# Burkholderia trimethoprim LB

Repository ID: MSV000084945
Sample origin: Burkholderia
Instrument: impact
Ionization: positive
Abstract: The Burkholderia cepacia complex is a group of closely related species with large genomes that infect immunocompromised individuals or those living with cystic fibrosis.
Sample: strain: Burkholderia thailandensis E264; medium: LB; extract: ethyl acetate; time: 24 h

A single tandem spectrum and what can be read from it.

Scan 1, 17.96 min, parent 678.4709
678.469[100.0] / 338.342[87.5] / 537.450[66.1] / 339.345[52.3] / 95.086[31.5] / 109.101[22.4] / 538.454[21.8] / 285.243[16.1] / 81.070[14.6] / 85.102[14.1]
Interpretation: Ion C35H69NO9P+, likely [M+H]+ of C35H68NO9P; structure open. Likely class: Glycerophospholipids. A better scan would help confirm this.
Peak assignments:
m/z 81.070 C6H9+
m/z 85.102 C6H13+
m/z 95.086 C7H11+
m/z 109.101 C8H13+
m/z 285.243 C17H33O3+
m/z 338.342 C22H44NO+
m/z 537.450 C33H61O5+
m/z 678.469 C35H69NO9P+ (precursor)
